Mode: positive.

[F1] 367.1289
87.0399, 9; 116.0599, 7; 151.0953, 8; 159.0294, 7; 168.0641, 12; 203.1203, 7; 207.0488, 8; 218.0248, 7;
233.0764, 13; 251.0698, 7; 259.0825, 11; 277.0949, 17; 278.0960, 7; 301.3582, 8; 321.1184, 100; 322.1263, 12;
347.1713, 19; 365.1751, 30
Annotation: Tentative composition C20H19N2O5+. A better scan would help confirm this. RT = 139 s

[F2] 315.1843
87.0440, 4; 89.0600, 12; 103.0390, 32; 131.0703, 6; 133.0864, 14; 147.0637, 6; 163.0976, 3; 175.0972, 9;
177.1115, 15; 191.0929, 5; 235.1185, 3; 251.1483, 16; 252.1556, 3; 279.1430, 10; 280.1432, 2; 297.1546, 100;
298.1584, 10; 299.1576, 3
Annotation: Probably not a sample metabolite as such: magnesium adduct ion, MgC15H31O3S+. Estimated probability 0.50. RT = 139 s

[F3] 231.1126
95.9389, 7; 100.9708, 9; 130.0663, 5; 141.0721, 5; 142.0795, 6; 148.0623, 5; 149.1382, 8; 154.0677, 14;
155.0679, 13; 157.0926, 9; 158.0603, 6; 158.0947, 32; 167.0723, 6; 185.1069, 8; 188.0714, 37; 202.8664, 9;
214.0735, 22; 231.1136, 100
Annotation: The ion is C13H15N2O2+. RT = 142 s

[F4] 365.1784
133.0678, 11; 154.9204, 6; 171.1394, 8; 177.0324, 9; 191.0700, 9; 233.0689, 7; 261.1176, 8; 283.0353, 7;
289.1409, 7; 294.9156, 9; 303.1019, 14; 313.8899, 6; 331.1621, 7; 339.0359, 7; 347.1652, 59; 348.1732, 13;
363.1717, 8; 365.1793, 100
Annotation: Ranked ion formulas (unconfirmed): C20H29O4S+ (score 0.17, explains 34%). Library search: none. RT = 142 s

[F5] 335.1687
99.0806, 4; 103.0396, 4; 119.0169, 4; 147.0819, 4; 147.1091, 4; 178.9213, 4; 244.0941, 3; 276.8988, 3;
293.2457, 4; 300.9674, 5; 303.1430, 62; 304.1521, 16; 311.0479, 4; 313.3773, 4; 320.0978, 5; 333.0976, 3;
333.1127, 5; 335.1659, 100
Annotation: Losses from the precursor: CH4O to 303.1430. Small ions: 103.0396 C4H7O3+, 99.0806 C6H11O+. Ranked ion formulas (unconfirmed): C15H27O8+ (score 0.09, explains 37%). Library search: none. RT = 143 s

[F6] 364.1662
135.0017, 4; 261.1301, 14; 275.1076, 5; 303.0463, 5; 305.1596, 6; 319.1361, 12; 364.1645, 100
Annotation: Tentative composition C21H22N3O3+. A better scan would help confirm this. RT = 146 s

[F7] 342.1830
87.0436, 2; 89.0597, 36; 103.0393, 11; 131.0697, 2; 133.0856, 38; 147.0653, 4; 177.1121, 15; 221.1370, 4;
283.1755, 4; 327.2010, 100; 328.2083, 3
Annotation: Probably not a sample metabolite as such: magnesium adduct ion, MgC18H28N3S+. Estimated probability 0.64. RT = 148 s

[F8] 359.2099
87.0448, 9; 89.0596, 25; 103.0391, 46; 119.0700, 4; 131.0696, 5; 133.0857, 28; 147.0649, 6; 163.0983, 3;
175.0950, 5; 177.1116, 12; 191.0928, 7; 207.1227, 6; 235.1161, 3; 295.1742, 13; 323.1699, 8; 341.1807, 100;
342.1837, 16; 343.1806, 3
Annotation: Probably not a sample metabolite as such: magnesium adduct ion, MgC17H35O4S+. Estimated probability 0.81. RT = 149 s

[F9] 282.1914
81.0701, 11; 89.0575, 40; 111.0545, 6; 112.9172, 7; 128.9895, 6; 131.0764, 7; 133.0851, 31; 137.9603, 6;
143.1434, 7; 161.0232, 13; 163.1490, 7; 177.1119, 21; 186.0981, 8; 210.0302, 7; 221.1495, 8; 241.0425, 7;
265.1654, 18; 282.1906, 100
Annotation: Tentative composition C12H28NO6+. A better scan would help confirm this. RT = 152 s

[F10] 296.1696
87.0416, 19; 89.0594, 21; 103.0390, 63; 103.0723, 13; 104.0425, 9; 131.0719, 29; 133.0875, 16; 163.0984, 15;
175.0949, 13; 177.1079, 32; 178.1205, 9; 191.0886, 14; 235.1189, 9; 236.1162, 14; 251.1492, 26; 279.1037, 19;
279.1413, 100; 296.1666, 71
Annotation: Small ions: 103.0390 C4H7O3+, 89.0594 C4H9O2+. Often a marker: 89.0594 (polyethylene glycol unit); isomers are possible. No formula scored well. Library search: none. RT = 153 s

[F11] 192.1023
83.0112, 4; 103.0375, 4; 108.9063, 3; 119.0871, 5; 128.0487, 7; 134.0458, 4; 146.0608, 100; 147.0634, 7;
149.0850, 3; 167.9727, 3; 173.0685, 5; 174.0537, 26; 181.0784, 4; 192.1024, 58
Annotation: The ion is C11H14NO2+. A better scan would help confirm this. RT = 153 s

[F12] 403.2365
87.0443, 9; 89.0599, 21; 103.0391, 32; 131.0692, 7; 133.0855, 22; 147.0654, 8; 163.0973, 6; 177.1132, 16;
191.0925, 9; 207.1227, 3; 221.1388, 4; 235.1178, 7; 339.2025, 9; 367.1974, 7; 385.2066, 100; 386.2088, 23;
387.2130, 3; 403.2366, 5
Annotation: Probably not a sample metabolite as such: magnesium adduct ion, MgC14H36N4O6Na+. Estimated probability 0.73. RT = 156 s

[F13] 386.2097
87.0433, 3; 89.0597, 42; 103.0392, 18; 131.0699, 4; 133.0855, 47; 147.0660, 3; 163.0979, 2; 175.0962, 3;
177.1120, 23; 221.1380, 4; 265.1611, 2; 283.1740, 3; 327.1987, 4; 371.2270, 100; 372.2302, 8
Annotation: Probably not a sample metabolite as such: magnesium adduct ion, MgC13H34N2O9+. Estimated probability 0.74. RT = 157 s

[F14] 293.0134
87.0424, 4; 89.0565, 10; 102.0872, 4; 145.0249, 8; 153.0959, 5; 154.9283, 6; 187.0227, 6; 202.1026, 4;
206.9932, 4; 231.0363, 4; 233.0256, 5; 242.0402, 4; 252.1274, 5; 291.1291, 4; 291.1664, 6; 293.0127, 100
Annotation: Tentative composition C9H10N4NaO2S2+. A better scan would help confirm this. RT = 157 s

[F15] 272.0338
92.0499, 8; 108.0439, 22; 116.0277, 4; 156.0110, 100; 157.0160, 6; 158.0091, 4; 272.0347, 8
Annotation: [M+H]+ of C9H10N4O2S2; best candidate, uncertain: sulfamethizole, Cc1nnc(NS(=O)(=O)c2ccc(N)cc2)s1. The selected precursor is its M+1 isotope peak. Estimated probability 0.56. RT = 160 s

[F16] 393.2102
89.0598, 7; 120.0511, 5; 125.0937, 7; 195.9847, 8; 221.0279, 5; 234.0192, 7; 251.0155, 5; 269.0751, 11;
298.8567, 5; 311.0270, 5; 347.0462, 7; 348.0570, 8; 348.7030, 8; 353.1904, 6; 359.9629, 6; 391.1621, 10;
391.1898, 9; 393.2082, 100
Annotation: The ion is C16H34NaO9+. This ion alone may not settle the call. RT = 160 s

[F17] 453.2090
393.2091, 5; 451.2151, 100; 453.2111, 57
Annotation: Tentative composition C18H38KO10+. This ion alone may not settle the call. Much of the strong signal is not assigned to this ion. RT = 162 s

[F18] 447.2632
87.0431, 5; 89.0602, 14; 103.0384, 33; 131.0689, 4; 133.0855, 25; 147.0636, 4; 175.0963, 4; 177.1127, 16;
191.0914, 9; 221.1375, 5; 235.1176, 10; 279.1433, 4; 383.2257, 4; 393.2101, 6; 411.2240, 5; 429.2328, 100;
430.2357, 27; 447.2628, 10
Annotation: Small ions: 103.0384 C4H7O3+, 89.0602 C4H9O2+, 87.0431 C4H7O2+. No formula scored well. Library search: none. RT = 163 s

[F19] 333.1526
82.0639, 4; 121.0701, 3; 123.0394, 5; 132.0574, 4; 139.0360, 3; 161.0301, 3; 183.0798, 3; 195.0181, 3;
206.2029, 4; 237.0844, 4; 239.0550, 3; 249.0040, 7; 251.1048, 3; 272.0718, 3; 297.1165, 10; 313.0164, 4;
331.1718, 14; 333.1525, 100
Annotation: Tentative composition C13H26NaO8+. This ion alone may not settle the call. RT = 164 s

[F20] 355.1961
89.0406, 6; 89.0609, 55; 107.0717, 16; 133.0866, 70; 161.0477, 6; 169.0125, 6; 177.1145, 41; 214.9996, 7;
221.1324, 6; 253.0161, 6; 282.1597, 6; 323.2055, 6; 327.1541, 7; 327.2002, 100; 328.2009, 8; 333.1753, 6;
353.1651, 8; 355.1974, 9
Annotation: Tentative composition C15H31O9+. A better scan would help confirm this. Estimated probability 0.72. RT = 164 s.
Candidates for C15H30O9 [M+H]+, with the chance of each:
  O=C(O)CCOCCOCCOCCOCCOCCOCCO 0.25
  COC(=O)COCCOCCOCCOCCOCCOCCO 0.06
  none of these 0.69
Fragment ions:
  355.1974 = precursor
  327.2002 = C14H31O8+ (loss of CO)
  169.0125 = C7H5O5+

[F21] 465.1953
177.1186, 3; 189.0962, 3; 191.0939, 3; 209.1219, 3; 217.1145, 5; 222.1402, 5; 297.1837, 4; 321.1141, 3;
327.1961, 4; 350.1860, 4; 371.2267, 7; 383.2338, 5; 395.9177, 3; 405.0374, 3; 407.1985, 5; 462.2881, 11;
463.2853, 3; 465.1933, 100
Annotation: Tentative composition C18H34NaO12+. A better scan would help confirm this. RT = 165 s

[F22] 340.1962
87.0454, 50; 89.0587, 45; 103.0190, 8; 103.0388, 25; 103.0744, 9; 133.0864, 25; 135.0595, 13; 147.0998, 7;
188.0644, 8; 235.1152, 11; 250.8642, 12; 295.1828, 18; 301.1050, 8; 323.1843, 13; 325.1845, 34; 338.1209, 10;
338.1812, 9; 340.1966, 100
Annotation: The ion is C14H30NO8+. A better scan would help confirm this. RT = 165 s

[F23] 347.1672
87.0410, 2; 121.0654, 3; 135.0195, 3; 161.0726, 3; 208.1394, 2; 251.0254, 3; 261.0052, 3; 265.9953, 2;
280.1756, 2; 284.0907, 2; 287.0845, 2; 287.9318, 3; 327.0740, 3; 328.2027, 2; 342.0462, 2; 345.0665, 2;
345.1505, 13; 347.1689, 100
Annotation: Tentative composition C14H28NaO8+. This ion alone may not settle the call. RT = 165 s

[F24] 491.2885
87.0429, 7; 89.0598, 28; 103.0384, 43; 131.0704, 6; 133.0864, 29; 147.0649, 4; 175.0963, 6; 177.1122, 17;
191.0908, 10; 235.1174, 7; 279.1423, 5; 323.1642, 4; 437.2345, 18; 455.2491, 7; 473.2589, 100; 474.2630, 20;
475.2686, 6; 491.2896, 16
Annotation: Tentative composition C28H44O5P+. This spectrum alone may not be enough to confirm it. RT = 169 s

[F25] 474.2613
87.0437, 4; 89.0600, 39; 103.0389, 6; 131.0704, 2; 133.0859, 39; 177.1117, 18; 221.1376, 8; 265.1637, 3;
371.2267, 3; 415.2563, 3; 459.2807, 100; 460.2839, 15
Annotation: Small ions: 103.0389 C4H7O3+, 89.0600 C4H9O2+. Often a marker: 89.0600 (polyethylene glycol unit); isomers are possible. No formula scored well. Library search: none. RT = 169 s

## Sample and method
Source: Homo sapiens
Mass spectrometer: maXis impact HD
Study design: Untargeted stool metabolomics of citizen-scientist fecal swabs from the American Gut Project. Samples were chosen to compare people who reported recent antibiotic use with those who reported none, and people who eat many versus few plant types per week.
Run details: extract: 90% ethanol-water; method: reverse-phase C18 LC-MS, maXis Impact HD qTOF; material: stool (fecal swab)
Study: American Gut Phase 1 - Metabolomics
